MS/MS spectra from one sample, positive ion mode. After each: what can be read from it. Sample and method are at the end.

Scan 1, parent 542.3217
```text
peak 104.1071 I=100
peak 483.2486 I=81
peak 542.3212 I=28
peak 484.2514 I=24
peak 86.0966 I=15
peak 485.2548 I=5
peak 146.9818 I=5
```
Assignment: Likely formula C26H50NO7P ([M+Na]+, ion C26H50NNaO7P+). Observed at 18.7 min.
Fragment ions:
  86.0966 = C5H12N+
  104.1071 = C5H14NO+
  146.9818 = C2H5NaO4P+
  483.2486 = C23H41NaO7P+ (C3H9N lost)
  542.3212 = C26H50NNaO7P+ (precursor)

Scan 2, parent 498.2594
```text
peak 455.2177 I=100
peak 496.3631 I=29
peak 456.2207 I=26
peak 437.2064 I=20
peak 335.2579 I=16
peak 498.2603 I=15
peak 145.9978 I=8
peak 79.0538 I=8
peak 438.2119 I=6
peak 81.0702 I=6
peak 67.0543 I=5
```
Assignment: A weak lead: LPE 18:3, C23H42NO7P, [M+Na]+. Observed at 15.1 min.
Fragment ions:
  67.0543 = C5H7+
  79.0538 = C6H7+
  81.0702 = C6H9+
  145.9978 = C2H6NNaO3P+
  437.2064 = C21H35NaO6P+ (C2H7NO lost)
  455.2177 = C21H37NaO7P+ (C2H5N lost)
  498.2603 = C23H42NNaO7P+ (precursor)

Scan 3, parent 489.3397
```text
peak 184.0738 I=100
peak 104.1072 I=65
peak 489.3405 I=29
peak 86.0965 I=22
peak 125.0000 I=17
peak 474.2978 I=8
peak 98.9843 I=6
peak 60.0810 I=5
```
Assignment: By mass alone: 104.1072 C5H14NO+, 86.0965 C5H12N+. Observed at 15.9 min.

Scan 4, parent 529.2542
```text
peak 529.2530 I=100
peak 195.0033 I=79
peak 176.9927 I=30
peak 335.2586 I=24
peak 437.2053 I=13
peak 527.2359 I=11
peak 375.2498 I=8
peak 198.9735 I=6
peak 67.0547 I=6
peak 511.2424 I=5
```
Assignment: A weak lead: LPG 18:3, C24H43O9P, [M+Na]+. Observed at 15.7 min.
Fragment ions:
  67.0547 = C5H7+
  176.9927 = C3H7NaO5P+
  195.0033 = C3H9NaO6P+
  335.2586 = C21H35O3+ (C3H8NaO6P lost)
  375.2498 = C21H36NaO4+ (C3H7O5P lost)
  437.2053 = C21H35NaO6P+ (C3H8O3 lost)
  511.2424 = C24H41NaO8P+ (H2O lost)
  529.2530 = C24H43NaO9P+ (precursor)

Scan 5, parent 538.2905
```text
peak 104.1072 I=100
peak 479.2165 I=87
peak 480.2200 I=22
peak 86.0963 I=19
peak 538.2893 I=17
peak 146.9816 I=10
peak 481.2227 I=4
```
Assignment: A weak lead: LPC 18:4, C26H46NO7P, [M+Na]+. Observed at 15.7 min.
Fragment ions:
  86.0963 = C5H12N+
  104.1072 = C5H14NO+
  146.9816 = C2H5NaO4P+
  479.2165 = C23H37NaO7P+ (C3H9N lost)
  538.2893 = C26H46NNaO7P+ (precursor)

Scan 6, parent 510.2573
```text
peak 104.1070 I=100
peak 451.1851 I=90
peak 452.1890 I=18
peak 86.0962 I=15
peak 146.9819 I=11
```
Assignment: A weak lead: LPC 16:4, C24H42NO7P, [M+Na]+. A better scan would help confirm this. Observed at 14.1 min.
Fragment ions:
  86.0962 = C5H12N+
  104.1070 = C5H14NO+
  146.9819 = C2H5NaO4P+
  451.1851 = C21H33NaO7P+ (C3H9N lost)

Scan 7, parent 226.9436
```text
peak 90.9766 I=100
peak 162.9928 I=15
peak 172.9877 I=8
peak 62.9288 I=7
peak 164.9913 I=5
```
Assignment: Likely inorganic or metal-containing ion. Observed at 24.1 min.

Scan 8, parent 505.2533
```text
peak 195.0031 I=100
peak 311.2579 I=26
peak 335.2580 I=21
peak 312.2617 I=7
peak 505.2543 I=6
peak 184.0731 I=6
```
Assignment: A weak lead: LPG 16:1, C22H43O9P, [M+Na]+. Observed at 15.8 min.
Fragment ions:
  195.0031 = C3H9NaO6P+
  311.2579 = C19H35O3+ (C3H8NaO6P lost)
  505.2543 = C22H43NaO9P+ (precursor)

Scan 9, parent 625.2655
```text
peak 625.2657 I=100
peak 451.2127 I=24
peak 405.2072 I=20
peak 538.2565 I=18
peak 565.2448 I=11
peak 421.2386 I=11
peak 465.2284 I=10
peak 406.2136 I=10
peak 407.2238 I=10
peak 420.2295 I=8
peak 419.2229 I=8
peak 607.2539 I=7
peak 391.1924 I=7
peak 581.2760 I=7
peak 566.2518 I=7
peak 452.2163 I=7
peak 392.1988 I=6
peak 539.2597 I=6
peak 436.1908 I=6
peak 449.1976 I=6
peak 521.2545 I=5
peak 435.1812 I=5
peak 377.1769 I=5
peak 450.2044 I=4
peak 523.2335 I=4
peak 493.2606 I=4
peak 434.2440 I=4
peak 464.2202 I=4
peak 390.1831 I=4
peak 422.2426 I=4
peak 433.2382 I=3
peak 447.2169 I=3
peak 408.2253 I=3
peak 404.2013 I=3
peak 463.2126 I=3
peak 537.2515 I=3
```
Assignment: Losses from the precursor: H2O to 607.2539, CO2 to 581.2760, C2H4O2 to 565.2448, C6H10O5 to 463.2126. Ranked ion formulas (unconfirmed): C35H37N4O7+ (score 0.13, explains 96%); C32H42NaO11+ (score 0.13, explains 100%). Observed at 18.8 min.

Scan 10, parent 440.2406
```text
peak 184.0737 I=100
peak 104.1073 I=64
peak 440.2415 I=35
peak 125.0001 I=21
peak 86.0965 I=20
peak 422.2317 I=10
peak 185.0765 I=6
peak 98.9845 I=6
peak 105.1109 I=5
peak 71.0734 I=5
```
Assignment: A weak lead: PC 11:0, C19H38NO8P, [M+H]+. Observed at 9.3 min.
Fragment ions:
  86.0965 = C5H12N+
  98.9845 = H4O4P+
  104.1073 = C5H14NO+
  125.0001 = C2H6O4P+
  184.0737 = C5H15NO4P+
  422.2317 = C19H37NO7P+ (H2O lost)
  440.2415 = C19H39NO8P+ (precursor)

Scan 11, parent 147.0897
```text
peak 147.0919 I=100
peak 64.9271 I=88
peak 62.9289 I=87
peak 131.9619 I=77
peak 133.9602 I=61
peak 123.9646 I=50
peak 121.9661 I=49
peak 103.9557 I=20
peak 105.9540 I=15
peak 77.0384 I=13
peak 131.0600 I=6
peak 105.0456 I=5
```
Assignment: Likely inorganic or metal-containing ion. Observed at 23.8 min.

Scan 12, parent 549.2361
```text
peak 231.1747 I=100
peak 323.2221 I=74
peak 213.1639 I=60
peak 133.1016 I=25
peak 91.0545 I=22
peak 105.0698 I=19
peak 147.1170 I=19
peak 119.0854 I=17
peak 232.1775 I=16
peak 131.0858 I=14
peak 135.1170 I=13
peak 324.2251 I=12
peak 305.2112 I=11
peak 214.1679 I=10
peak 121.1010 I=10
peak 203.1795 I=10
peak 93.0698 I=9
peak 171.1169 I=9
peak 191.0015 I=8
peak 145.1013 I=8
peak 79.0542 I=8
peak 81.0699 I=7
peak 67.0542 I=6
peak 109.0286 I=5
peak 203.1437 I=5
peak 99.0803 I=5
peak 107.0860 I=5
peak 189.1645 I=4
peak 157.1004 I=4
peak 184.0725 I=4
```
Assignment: A weak lead: SQMG 16:4, C25H40O11S, [M+H]+. Observed at 12.9 min.
Fragment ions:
  67.0542 = C5H7+
  79.0542 = C6H7+
  81.0699 = C6H9+
  91.0545 = C7H7+
  93.0698 = C7H9+
  99.0803 = C6H11O+
  105.0698 = C8H9+
  107.0860 = C8H11+
  109.0286 = C6H5O2+
  119.0854 = C9H11+
  121.1010 = C9H13+
  131.0858 = C10H11+
  133.1016 = C10H13+
  135.1170 = C10H15+
  145.1013 = C11H13+
  147.1170 = C11H15+
  157.1004 = C12H13+
  171.1169 = C13H15+
  189.1645 = C14H21+
  191.0015 = C6H7O5S+
  203.1437 = C14H19O+
  203.1795 = C15H23+
  213.1639 = C16H21+
  231.1747 = C16H23O+
  305.2112 = C19H29O3+
  323.2221 = C19H31O4+

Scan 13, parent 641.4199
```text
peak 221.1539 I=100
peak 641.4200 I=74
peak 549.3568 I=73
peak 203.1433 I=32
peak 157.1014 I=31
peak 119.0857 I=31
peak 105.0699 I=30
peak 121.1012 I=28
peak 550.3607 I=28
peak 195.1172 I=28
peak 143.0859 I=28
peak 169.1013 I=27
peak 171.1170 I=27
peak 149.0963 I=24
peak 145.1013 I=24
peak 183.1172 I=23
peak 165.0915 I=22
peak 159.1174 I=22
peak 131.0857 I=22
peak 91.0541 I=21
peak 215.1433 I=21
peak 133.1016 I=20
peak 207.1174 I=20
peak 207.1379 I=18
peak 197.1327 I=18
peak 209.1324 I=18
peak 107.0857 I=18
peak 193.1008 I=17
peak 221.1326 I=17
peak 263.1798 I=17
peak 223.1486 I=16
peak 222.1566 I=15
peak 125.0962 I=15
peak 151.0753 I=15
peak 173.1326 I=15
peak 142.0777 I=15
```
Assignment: Likely formula C42H56O5 ([M+H]+, ion C42H57O5+). A better scan would help confirm this. Observed at 16.5 min.
Structure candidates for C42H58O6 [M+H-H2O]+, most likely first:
  Fucoxanthin, CC(=O)OC1CC(C)(C)C(=C=CC(C)=CC=CC(C)=CC=CC=C(C)C=CC=C(C)C(=O)CC23OC2(C)CC(O)CC3(C)C)C(C)(O)C1, p=0.18
  none of these, p=0.82
Fragment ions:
  91.0541 = C7H7+
  105.0699 = C8H9+
  107.0857 = C8H11+
  119.0857 = C9H11+
  121.1012 = C9H13+
  125.0962 = C8H13O+
  131.0857 = C10H11+
  133.1016 = C10H13+
  142.0777 = C11H10+•
  143.0859 = C11H11+
  145.1013 = C11H13+
  149.0963 = C10H13O+
  151.0753 = C9H11O2+
  157.1014 = C12H13+
  159.1174 = C12H15+
  165.0915 = C10H13O2+
  169.1013 = C13H13+
  171.1170 = C13H15+
  173.1326 = C13H17+
  183.1172 = C14H15+
  193.1008 = C15H13+
  195.1172 = C15H15+
  197.1327 = C15H17+
  203.1433 = C14H19O+
  207.1174 = C16H15+
  207.1379 = C13H19O2+
  209.1324 = C16H17+
  215.1433 = C15H19O+
  221.1326 = C17H17+
  221.1539 = C14H21O2+
  223.1486 = C17H19+
  263.1798 = C20H23+
  549.3568 = C35H49O5+ (C7H8 lost)
  641.4200 = C42H57O5+ (precursor)

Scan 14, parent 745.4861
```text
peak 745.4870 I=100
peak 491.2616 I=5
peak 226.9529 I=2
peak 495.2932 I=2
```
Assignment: Best ion formula, uncertain: C41H70NaO10+. Observed at 21.7 min.
Fragment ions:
  491.2616 = C25H40NaO8+
  745.4870 = C41H70NaO10+ (precursor)

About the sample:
Source: Pseudo-nitzschia multistriata
Acquired on: Bruker Daltonics maXis series
Medium: artificial sea water
Material: cell pellet endo-metabolites
Title: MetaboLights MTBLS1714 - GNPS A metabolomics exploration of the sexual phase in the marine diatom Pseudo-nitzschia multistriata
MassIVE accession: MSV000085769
